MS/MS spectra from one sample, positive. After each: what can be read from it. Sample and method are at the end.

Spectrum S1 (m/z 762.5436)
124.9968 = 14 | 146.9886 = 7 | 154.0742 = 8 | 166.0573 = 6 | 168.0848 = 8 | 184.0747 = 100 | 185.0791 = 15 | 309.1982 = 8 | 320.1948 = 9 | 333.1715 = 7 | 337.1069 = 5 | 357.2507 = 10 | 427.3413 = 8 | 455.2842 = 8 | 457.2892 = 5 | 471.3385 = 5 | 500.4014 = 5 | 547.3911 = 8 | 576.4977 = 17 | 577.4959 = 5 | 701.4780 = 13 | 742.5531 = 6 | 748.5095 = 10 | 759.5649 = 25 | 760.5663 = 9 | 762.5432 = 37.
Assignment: A weak lead: PC O-36:7, C44H76NO7P, [M+H]+. Confidence 0.58. Eluted at 9.5 min.

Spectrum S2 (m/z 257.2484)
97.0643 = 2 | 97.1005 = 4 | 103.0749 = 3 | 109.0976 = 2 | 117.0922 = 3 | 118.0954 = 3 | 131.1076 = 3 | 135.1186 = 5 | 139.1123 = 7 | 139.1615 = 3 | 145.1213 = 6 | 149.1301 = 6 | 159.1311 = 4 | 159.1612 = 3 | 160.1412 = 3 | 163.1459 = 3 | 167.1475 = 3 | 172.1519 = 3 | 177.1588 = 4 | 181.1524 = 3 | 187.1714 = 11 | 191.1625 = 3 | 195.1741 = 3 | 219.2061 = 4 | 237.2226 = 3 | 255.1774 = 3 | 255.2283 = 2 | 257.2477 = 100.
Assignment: Tentative composition C16H33O2+. Eluted at 9.6 min.

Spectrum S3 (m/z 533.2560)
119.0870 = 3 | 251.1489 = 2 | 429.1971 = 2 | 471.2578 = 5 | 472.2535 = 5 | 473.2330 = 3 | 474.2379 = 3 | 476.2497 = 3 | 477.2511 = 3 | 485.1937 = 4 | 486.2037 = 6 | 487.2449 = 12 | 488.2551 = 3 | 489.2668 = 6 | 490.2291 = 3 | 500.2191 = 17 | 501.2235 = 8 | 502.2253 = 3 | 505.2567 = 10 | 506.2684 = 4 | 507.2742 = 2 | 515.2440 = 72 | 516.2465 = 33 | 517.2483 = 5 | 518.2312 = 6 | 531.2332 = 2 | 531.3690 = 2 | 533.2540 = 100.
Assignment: Neutral losses: H2O to 515.2440, CO to 505.2567. Tentative composition C33H33N4O3+. Confidence 0.60. Eluted at 9.6 min.

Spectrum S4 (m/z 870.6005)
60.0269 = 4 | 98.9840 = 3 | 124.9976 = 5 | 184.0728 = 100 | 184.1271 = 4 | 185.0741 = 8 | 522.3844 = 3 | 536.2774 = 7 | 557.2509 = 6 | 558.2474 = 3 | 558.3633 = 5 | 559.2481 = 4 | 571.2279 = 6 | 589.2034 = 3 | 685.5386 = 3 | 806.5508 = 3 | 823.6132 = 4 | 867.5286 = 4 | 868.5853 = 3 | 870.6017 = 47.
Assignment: Tentative composition C51H85NO8P+. Confidence 0.85. Eluted at 9.7 min.

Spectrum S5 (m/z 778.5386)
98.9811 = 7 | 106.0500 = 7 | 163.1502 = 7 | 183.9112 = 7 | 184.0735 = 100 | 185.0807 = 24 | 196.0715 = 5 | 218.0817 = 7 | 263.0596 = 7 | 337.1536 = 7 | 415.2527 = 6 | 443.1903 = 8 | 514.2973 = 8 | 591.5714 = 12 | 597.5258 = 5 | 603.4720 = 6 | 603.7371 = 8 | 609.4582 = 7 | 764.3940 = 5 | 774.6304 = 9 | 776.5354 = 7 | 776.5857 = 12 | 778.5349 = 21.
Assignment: Ion C44H77NO8P+, likely [M+H]+ of C44H76NO8P; structure open. Confidence 0.83. Eluted at 9.7 min.

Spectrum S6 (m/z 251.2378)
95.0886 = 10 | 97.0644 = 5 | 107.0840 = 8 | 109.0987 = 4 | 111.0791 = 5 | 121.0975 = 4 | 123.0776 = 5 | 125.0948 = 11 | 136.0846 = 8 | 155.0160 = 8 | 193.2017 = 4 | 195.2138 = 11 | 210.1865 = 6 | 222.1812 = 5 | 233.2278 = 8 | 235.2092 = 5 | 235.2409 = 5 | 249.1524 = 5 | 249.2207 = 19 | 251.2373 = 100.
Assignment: Neutral losses: H2O to 233.2278. Tentative composition C17H31O+. This scan alone may not settle the call. Eluted at 9.8 min.

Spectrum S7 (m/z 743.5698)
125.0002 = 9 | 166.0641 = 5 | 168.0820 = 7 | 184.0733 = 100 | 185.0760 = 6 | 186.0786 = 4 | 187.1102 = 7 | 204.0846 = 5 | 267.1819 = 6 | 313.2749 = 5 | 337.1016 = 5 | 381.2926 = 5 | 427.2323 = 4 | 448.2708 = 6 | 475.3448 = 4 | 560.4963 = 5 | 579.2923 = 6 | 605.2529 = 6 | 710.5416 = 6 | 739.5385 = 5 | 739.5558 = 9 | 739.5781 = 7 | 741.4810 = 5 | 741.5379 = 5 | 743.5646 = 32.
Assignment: Probably SM 36:3;O3, C41H79N2O7P, as [M+H]+. Confidence 0.79. Eluted at 9.8 min.

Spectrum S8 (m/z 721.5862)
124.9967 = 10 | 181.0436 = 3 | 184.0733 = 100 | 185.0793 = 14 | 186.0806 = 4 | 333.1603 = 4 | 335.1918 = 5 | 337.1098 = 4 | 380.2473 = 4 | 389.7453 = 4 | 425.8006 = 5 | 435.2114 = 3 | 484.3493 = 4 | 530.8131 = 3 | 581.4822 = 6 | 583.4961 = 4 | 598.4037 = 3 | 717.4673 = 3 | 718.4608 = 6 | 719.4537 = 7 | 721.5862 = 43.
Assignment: A weak lead: SM 34:0;O3, C39H81N2O7P, [M+H]+. This scan alone may not settle the call. Confidence 0.69. Eluted at 9.8 min.

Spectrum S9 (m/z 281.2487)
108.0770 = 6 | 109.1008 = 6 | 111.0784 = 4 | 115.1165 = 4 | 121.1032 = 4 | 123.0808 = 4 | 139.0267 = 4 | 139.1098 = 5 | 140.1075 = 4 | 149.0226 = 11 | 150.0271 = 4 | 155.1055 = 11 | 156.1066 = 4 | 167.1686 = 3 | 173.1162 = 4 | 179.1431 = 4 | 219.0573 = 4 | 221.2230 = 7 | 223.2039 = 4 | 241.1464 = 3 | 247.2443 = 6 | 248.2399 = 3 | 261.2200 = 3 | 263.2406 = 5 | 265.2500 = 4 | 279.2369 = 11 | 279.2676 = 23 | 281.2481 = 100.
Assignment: Tentative composition C18H33O2+. This scan alone may not settle the call. Eluted at 9.8 min.

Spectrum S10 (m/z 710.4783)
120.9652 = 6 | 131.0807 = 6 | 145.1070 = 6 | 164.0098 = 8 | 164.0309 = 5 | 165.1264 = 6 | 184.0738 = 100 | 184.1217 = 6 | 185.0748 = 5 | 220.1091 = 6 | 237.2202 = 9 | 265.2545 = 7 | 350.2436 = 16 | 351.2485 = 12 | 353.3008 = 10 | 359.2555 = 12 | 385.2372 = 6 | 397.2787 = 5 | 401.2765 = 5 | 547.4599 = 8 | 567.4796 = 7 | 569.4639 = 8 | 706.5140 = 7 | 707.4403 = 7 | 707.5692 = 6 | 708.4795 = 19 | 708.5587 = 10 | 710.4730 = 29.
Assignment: Tentative composition C39H69NO8P+. Confidence 0.58. Eluted at 9.8 min.

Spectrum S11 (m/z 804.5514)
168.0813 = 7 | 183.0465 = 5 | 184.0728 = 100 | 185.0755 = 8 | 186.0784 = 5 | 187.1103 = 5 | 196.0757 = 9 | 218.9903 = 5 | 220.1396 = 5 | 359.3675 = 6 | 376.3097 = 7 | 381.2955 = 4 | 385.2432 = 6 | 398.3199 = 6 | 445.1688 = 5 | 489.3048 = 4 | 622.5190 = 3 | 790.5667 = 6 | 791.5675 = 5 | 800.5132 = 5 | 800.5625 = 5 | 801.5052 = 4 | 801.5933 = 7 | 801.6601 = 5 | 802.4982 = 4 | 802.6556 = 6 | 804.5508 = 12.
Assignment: Ion C46H79NO8P+, likely [M+H]+ of C46H78NO8P; structure open. Confidence 0.75. Eluted at 9.9 min.

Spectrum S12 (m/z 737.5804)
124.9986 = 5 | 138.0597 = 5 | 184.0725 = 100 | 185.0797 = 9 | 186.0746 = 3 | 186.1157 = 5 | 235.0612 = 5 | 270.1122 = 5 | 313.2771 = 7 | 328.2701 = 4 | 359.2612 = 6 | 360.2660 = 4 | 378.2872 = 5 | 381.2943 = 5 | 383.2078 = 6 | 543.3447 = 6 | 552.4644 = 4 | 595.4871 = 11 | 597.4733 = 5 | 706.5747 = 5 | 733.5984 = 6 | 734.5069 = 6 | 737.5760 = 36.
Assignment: Ion C39H82N2O8P+, likely [M+NH4]+ of C39H78NO8P; structure open. Confidence 0.79. Eluted at 10.0 min.

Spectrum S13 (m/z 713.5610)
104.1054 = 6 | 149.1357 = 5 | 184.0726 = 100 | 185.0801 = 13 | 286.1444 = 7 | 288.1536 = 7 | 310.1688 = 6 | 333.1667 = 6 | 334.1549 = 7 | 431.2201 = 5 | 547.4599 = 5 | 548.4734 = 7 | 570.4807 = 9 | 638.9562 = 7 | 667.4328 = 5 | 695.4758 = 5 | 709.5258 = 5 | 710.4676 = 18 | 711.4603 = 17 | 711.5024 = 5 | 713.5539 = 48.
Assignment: Ion C40H78N2O6P+, likely [M+H]+ of C40H77N2O6P; structure open. Confidence 0.79. Eluted at 10.1 min.

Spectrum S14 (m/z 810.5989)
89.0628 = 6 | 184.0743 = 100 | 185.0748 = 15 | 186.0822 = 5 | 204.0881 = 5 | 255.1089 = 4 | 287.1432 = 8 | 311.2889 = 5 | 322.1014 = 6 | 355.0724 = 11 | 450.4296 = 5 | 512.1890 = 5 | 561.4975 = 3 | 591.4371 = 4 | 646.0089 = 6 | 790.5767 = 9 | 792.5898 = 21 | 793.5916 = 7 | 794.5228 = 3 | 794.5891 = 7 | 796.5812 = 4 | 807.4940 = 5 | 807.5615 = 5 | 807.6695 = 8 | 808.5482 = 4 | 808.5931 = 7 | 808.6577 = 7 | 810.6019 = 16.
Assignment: Neutral losses: H2O to 792.5898. Probably PC 38:4, C46H84NO8P, as [M+H]+. Confidence 0.75. Eluted at 10.1 min.

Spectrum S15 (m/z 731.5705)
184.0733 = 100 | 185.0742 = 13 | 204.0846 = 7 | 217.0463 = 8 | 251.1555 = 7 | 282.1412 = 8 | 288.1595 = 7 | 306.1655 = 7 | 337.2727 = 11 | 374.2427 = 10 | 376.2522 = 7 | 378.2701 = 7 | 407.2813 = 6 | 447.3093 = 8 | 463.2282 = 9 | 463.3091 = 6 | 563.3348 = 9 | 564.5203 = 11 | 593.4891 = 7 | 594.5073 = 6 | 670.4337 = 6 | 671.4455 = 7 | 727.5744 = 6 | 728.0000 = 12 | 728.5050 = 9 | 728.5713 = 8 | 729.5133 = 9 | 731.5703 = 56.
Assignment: A weak lead: PC O-32:3, C40H76NO7P, [M+NH4]+. Confidence 0.58. Eluted at 10.1 min.

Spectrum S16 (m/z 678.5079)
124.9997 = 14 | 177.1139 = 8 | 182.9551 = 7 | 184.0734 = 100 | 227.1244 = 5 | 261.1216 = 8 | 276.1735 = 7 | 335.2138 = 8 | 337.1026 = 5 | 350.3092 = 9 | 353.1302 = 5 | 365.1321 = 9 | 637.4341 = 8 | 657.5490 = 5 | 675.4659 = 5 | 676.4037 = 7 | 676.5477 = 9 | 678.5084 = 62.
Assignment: Ion C36H73NO8P+, likely [M+H]+ of C36H72NO8P; structure open. Likely class: Glycerophospholipids. Confidence 0.81. Eluted at 10.2 min.

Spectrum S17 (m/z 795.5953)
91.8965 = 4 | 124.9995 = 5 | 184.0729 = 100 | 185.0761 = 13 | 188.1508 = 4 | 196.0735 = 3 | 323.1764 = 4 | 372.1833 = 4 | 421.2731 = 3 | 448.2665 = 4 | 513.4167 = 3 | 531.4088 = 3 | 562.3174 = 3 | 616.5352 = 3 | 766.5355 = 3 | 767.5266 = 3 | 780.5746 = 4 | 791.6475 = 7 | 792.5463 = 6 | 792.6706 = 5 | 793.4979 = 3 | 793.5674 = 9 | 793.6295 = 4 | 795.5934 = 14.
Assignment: Probably SM 40:5;O3, C45H83N2O7P, as [M+H]+. Confidence 0.79. Eluted at 10.2 min.

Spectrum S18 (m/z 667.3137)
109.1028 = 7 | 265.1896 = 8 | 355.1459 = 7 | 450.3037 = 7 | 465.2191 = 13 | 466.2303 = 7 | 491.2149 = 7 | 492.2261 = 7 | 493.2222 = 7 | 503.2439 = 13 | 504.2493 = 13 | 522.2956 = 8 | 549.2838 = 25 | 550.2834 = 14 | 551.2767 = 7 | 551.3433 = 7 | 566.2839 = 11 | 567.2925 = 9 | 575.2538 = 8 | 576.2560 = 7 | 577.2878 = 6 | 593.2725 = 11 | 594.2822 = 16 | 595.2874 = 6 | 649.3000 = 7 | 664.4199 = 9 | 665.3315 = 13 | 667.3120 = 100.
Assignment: Neutral losses: H2O to 649.3000. Tentative composition C38H43N4O7+. The call may need more than this one scan. Confidence 0.57. Eluted at 10.3 min.

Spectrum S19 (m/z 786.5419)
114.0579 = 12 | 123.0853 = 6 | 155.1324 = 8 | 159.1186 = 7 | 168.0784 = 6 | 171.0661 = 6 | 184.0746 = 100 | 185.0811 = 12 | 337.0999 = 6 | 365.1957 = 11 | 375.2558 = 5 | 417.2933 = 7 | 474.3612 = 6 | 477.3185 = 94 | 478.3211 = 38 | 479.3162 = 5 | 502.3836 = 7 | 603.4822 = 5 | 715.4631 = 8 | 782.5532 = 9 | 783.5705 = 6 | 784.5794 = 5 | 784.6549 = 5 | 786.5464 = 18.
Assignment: Tentative composition C44H78NNaO7P+. This ion alone may not settle the call. Confidence 0.73. Eluted at 10.4 min.

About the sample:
Species: Cyanobacteria
MS platform: maXis
Preparation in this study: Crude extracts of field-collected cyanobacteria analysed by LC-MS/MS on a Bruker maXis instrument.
Sample: method: maXis LC-MS/MS; material: field-collected marine cyanobacteria crude extract
Title: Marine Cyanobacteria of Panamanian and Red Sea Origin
